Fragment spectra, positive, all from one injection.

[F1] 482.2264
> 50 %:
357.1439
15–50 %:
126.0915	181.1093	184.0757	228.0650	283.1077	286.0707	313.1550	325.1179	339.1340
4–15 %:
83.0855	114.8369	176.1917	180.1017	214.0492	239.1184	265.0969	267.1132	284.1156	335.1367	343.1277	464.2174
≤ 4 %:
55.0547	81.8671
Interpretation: Best ion formula, uncertain: C26H32N3O6+. RT 4.4 min.
Assigned peaks: 83.0855: C6H11+; 126.0915: C7H12NO+; 180.1017: C10H14NO2+; 181.1093: C10H15NO2+•; 184.0757: C12H10NO+; 214.0492: C12H8NO3+; 228.0650: C13H10NO3+; 239.1184: C15H15N2O+; 265.0969: C16H13N2O2+; 267.1132: C16H15N2O2+; 283.1077: C16H15N2O3+ loss of C10H17NO3; 286.0707: C15H12NO5+ loss of C11H20N2O; 313.1550: C18H21N2O3+ loss of C8H11NO3; 325.1179: C18H17N2O4+ loss of C8H15NO2; 339.1340: C19H19N2O4+ loss of C7H13NO2; 343.1277: C18H19N2O5+ loss of C8H13NO; 357.1439: C19H21N2O5+ loss of C7H11NO; 464.2174: C26H30N3O5+ loss of H2O

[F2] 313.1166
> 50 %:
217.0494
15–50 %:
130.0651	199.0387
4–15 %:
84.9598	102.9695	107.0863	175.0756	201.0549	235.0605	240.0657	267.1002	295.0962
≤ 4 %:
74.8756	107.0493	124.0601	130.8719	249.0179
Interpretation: Formula candidates: C17H17N2O4+, score 0.71. Top candidate: [M+H]+ of C17H16N2O4. Under C17H17N2O4+: assigned ions: 240.0657 C14H10NO3+, 217.0494 C12H9O4+, 201.0549 C12H9O3+, 199.0387 C12H7O3+, 175.0756 C11H11O2+, 130.0651 C9H8N+, 107.0863 C8H11+. RT 4.5 min.

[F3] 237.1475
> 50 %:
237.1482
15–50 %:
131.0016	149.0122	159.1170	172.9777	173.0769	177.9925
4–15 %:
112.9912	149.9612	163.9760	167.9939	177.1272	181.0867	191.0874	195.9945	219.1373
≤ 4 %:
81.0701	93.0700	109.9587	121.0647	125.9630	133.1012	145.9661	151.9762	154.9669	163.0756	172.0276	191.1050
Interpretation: Best ion formula, uncertain: C14H21O3+. Much of the strong signal is not assigned to this ion. RT 4.7 min.

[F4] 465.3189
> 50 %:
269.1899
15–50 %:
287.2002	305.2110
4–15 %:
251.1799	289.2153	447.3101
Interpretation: Ion C27H45O6+, likely [M+H]+ of C27H44O6; structure open. Much of the strong signal is not assigned to this ion. RT 4.9 min.

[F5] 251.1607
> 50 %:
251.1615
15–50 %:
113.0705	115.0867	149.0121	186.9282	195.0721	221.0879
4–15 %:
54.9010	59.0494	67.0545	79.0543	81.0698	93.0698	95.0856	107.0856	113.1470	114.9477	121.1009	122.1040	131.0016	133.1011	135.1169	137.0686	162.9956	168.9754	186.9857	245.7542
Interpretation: Fragments with one fitting formula: 115.0867 C5H11N2O+, 95.0856 C7H11+, 81.0698 C6H9+, 67.0545 C5H7+, 59.0494 C3H7O+. RT 4.9 min.

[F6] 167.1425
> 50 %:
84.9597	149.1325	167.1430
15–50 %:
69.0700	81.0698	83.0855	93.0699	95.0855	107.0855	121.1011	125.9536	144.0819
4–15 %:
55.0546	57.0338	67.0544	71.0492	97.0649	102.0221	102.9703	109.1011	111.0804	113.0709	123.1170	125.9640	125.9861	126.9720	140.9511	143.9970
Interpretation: The ion is C11H19O+. RT 5.1 min.
Assigned peaks: 55.0546: C4H7+ loss of C7H12O; 57.0338: C3H5O+ loss of C8H14; 67.0544: C5H7+ loss of C6H12O; 69.0700: C5H9+ loss of C6H10O; 71.0492: C4H7O+ loss of C7H12; 81.0698: C6H9+ loss of C5H10O; 83.0855: C6H11+ loss of C5H8O; 93.0699: C7H9+ loss of C4H10O; 95.0855: C7H11+ loss of C4H8O; 97.0649: C6H9O+ loss of C5H10; 107.0855: C8H11+ loss of C3H8O; 109.1011: C8H13+ loss of C3H6O; 111.0804: C7H11O+ loss of C4H8; 121.1011: C9H13+ loss of C2H6O; 123.1170: C9H15+ loss of C2H4O; 149.1325: C11H17+ loss of H2O; 167.1430: C11H19O+ (precursor)

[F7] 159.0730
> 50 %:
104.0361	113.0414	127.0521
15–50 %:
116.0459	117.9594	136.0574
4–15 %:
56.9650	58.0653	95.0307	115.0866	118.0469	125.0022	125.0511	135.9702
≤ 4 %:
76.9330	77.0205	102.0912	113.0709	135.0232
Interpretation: Fragments with one fitting formula: 58.0653 C3H8N+. RT 5.1 min.

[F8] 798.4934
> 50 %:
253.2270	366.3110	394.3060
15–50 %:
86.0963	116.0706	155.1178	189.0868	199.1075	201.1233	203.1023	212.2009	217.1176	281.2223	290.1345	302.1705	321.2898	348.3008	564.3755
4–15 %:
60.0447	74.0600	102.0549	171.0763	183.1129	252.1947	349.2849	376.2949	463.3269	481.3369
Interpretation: Fragments with one fitting formula: 171.0763 C7H11N2O3+, 155.1178 C8H15N2O+, 116.0706 C5H10NO2+, 102.0549 C4H8NO2+, 86.0963 C5H12N+, 74.0600 C3H8NO+, 60.0447 C2H6NO+. Commonly read as 86.0963 (leucine or isoleucine immonium), though other structures fit. RT 5.2 min.

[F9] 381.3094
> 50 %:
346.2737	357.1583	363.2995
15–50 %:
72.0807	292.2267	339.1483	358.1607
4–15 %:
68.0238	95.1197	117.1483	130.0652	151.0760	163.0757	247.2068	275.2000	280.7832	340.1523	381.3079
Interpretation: Best ion formula, uncertain: C22H41N2O3+. RT 5.2 min.
Assigned peaks: 72.0807: C4H10N+; 130.0652: C9H8N+; 151.0760: C9H11O2+; 163.0757: C10H11O2+; 292.2267: C18H30NO2+ loss of C4H11NO; 346.2737: C22H36NO2+ loss of H2O + NH3; 363.2995: C22H39N2O2+ loss of H2O; 381.3079: C22H41N2O3+ (precursor)

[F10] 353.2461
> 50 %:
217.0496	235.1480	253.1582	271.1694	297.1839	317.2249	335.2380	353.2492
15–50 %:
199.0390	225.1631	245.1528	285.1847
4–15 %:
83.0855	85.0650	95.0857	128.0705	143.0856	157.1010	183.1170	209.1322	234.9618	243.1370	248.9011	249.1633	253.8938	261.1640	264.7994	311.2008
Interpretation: The ion is C24H33O2+. Likely class: Steroids and steroid derivatives. RT 5.2 min.
Assigned peaks: 83.0855: C6H11+; 85.0650: C5H9O+; 95.0857: C7H11+; 143.0856: C11H11+; 157.1010: C12H13+ loss of C12H20O2; 183.1170: C14H15+ loss of C10H18O2; 209.1322: C16H17+ loss of C8H16O2; 225.1631: C17H21+ loss of C7H12O2; 235.1480: C18H19+ loss of C6H14O2; 243.1370: C16H19O2+ loss of C8H14; 245.1528: C16H21O2+ loss of C8H12; 249.1633: C19H21+ loss of C5H12O2; 253.1582: C18H21O+ loss of C6H12O; 271.1694: C18H23O2+ loss of C6H10; 285.1847: C19H25O2+ loss of C5H8; 297.1839: C20H25O2+ loss of C4H8; 311.2008: C21H27O2+ loss of C3H6; 335.2380: C24H31O+ loss of H2O; 353.2492: C24H33O2+ (precursor)

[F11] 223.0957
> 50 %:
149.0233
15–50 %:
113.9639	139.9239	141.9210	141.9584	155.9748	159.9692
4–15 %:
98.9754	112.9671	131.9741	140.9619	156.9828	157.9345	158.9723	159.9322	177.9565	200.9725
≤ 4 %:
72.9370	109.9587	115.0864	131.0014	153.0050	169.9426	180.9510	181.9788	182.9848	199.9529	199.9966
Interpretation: Ion C12H15O4+, likely [M+H]+ of C12H14O4; structure open. Much of the strong signal is not assigned to this ion. RT 5.3 min.

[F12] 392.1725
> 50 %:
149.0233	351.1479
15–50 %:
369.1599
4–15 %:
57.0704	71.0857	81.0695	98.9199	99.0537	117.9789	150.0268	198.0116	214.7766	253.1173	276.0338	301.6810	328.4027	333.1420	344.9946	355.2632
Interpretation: Fragments with one fitting formula: 81.0695 C6H9+, 71.0857 C5H11+, 57.0704 C4H9+. RT 5.6 min.

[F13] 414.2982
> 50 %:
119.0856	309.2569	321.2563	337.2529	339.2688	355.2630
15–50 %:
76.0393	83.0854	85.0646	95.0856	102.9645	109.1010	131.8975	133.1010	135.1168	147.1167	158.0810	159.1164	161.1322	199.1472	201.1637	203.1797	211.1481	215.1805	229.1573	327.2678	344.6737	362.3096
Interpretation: Ion C26H40NO3+, likely [M+H-2H2O]+ of C26H43NO5; structure open. Likely class: Steroids and steroid derivatives. RT 5.9 min.
Assigned peaks: 76.0393: C2H6NO2+; 83.0854: C6H11+; 85.0646: C5H9O+; 95.0856: C7H11+; 109.1010: C8H13+; 119.0856: C9H11+; 133.1010: C10H13+; 135.1168: C10H15+; 147.1167: C11H15+; 158.0810: C7H12NO3+; 159.1164: C12H15+; 161.1322: C12H17+; 199.1472: C15H19+; 201.1637: C15H21+; 203.1797: C15H23+; 211.1481: C16H19+; 309.2569: C23H33+ loss of C3H7NO3; 327.2678: C23H35O+ loss of C3H5NO2; 337.2529: C24H33O+ loss of C2H7NO2; 339.2688: C24H35O+ loss of C2H5NO2; 355.2630: C24H35O2+ loss of C2H5NO
Possible structures (probability): CC(CCC(=O)NCC(=O)O)C1CCC2C3CC=C4CC(O)CCC4(C)C3CCC12C as [M+H-H2O]+, p=0.08; glycodeoxycholic acid, CC(CCC(=O)NCC(=O)O)C1CCC2C3CCC4CC(O)CCC4(C)C3CC(O)C12C as [M+H-2H2O]+, p=0.04; other, p=0.88

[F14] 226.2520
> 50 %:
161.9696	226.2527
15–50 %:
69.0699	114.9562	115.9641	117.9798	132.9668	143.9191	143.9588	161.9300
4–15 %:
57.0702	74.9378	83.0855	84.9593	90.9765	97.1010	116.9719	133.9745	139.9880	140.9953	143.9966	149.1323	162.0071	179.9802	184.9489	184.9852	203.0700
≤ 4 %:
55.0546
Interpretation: Best ion formula, uncertain: C15H32N+. The call may need more than this one scan. Much of the strong signal is not assigned to this ion. RT 6.0 min.

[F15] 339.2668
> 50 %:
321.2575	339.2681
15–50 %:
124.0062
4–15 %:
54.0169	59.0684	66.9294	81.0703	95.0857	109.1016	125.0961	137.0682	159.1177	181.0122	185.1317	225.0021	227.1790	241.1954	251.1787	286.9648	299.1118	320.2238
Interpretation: Best ion formula, uncertain: C24H35O+. RT 6.1 min.
Assigned peaks: 81.0703: C6H9+; 95.0857: C7H11+; 109.1016: C8H13+; 125.0961: C8H13O+; 159.1177: C12H15+ loss of C12H20O; 185.1317: C14H17+ loss of C10H18O; 227.1790: C17H23+ loss of C7H12O; 241.1954: C18H25+ loss of C6H10O; 251.1787: C19H23+ loss of C5H12O; 321.2575: C24H33+ loss of H2O; 339.2681: C24H35O+ (precursor)

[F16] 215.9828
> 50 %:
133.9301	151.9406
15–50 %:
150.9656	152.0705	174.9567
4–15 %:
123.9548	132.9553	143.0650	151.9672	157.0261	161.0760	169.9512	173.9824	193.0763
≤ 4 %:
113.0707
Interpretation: Reads as inorganic or metal-containing ion. RT 6.2 min.

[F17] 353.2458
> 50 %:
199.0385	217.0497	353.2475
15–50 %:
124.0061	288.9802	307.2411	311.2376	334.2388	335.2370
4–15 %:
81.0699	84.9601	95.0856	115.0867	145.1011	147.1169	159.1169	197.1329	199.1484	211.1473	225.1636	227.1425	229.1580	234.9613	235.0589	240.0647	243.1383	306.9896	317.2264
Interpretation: Best ion formula, uncertain: C24H33O2+. May be an in-source fragment. Much of the strong signal is not assigned to this ion. RT 6.3 min.

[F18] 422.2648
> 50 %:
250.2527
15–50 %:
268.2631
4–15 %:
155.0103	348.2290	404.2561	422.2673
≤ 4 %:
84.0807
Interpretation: A weak lead: LPE O-15:2, C20H40NO6P, [M+H]+. RT 6.4 min.
Assigned peaks: 155.0103: C3H8O5P+; 250.2527: C17H32N+ loss of C3H9O6P; 268.2631: C17H34NO+ loss of C3H7O5P; 348.2290: C17H35NO4P+ loss of C3H6O2; 404.2561: C20H39NO5P+ loss of H2O; 422.2673: C20H41NO6P+ (precursor)

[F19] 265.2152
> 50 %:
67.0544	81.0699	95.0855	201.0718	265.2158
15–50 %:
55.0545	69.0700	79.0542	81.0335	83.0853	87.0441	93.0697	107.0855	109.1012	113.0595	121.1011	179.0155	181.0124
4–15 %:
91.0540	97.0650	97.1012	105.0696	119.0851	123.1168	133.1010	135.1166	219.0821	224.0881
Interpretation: The ion is C17H29O2+. Likely class: Fatty Acyls. RT 6.4 min.
Assigned peaks: 55.0545: C4H7+; 67.0544: C5H7+ loss of C12H22O2; 69.0700: C5H9+ loss of C12H20O2; 79.0542: C6H7+ loss of C11H22O2; 81.0335: C5H5O+ loss of C12H24O; 81.0699: C6H9+ loss of C11H20O2; 83.0853: C6H11+ loss of C11H18O2; 87.0441: C4H7O2+ loss of C13H22; 91.0540: C7H7+ loss of C10H22O2; 93.0697: C7H9+ loss of C10H20O2; 95.0855: C7H11+ loss of C10H18O2; 97.0650: C6H9O+ loss of C11H20O; 97.1012: C7H13+ loss of C10H16O2; 105.0696: C8H9+ loss of C9H20O2; 107.0855: C8H11+ loss of C9H18O2; 109.1012: C8H13+ loss of C9H16O2; 113.0595: C6H9O2+ loss of C11H20; 119.0851: C9H11+ loss of C8H18O2; 121.1011: C9H13+ loss of C8H16O2; 123.1168: C9H15+ loss of C8H14O2; 133.1010: C10H13+ loss of C7H16O2; 135.1166: C10H15+ loss of C7H14O2; 265.2158: C17H29O2+ (precursor)

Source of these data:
Organism: Pan troglodytes
Acquired on: Q Exactive
Study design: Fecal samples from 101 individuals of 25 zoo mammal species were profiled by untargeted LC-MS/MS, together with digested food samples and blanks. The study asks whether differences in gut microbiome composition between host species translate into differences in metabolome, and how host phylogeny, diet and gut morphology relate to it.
Material: feces
Extract: 50% methanol
Method: LC-MS/MS, Q Exactive, DDA
Title: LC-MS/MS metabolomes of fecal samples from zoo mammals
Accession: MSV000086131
